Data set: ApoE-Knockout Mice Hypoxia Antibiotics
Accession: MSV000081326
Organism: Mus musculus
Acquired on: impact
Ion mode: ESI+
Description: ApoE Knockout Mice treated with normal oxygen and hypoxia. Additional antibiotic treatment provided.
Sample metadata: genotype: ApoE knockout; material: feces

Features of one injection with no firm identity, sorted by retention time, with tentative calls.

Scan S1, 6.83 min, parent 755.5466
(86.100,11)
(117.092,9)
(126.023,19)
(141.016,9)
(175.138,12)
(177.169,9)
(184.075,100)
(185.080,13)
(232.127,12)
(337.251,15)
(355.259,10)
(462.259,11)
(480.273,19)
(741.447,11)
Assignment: No confident formula. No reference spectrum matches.

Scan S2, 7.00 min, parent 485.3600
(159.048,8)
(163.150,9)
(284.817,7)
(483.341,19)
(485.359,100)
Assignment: Best ion formula, uncertain: C29H50NaO4+. Another ion of the same compound would help confirm this.

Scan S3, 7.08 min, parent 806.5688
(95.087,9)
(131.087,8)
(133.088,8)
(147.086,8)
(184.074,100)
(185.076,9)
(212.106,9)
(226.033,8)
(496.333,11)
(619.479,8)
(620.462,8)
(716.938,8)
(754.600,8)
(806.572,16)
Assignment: Ion C46H81NO8P+, likely [M+H]+ of C46H80NO8P; structure open. Class: Glycerophospholipids. Estimated probability 0.98.
Peak formulas, by exact mass: 184.074 C5H15NO4P+; 620.462 C33H67NO7P+; 806.572 precursor

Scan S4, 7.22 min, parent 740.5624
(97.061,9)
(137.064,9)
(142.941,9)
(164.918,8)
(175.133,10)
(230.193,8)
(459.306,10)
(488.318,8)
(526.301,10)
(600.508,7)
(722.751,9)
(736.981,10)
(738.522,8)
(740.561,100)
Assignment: Best ion formula, uncertain: C42H79NO7P+. This scan alone may not settle the call.

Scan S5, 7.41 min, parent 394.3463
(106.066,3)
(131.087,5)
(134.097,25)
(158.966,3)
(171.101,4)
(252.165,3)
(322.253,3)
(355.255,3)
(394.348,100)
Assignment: Tentatively DODPA, CC(C)(C)CC(C)(C)c1ccc(Nc2ccc(C(C)(C)CC(C)(C)C)cc2)cc1 (C28H43N, [M+H]+). This scan alone may not settle the call. Estimated probability 0.65.
Structure candidates for C28H43N [M+H]+, most likely first: DODPA, CC(C)(C)CC(C)(C)c1ccc(Nc2ccc(C(C)(C)CC(C)(C)C)cc2)cc1 (0.65); CCC(C)CC(C)(C)c1ccc(Nc2ccc(C(C)(C)CC(C)(C)C)cc2)cc1 (0.05); something else (0.30)
Peak formulas, by exact mass: 106.066 C7H8N+; 134.097 C9H12N+; 322.253 C23H32N+ (C5H12 lost); 394.348 precursor

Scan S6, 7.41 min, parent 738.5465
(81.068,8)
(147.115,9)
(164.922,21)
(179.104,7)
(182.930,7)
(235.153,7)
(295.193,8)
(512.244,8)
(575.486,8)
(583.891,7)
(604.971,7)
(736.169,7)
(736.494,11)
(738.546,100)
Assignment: Best ion formula, uncertain: C42H77NO7P+. This scan alone may not settle the call.

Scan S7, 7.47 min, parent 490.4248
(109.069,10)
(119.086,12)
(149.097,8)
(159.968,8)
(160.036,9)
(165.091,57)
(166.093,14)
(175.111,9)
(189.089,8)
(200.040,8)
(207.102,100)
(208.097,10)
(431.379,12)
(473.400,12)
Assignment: Tentatively alpha-TOCHOPHERYL ACETATE, CC(=O)Oc1c(C)c(C)c2c(c1C)CCC(C)(CCCC(C)CCCC(C)CCCC(C)C)O2 or a related isomer (C31H52O3, [M+NH4]+). Estimated probability 0.58.
Structure candidates for C31H52O3 [M+NH4]+, most likely first: alpha-TOCHOPHERYL ACETATE, CC(=O)Oc1c(C)c(C)c2c(c1C)CCC(C)(CCCC(C)CCCC(C)CCCC(C)C)O2 (0.58); CCC(C)CCCC(C)CCCC(C)CCC1(C)CCc2c(C)c(OC(C)=O)c(C)c(C)c2O1 (0.04); CC(=O)Oc1c(C)c(C)c2c(c1C)CCC(C)(CCCCC(C)CCCC(C)CCC(C)C)O2 (0.03); something else (0.35)
Peak formulas, by exact mass: 119.086 C9H11+; 149.097 C10H13O+; 165.091 C10H13O2+; 175.111 C12H15O+; 207.102 C12H15O3+; 208.097 C11H14NO3+; 473.400 C31H53O3+ (NH3 lost)

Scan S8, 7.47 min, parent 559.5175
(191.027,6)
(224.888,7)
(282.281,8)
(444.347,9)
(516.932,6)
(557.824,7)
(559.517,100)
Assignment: Composition C34H68N2NaO2+; not identified further. Another ion of the same compound would help confirm this.
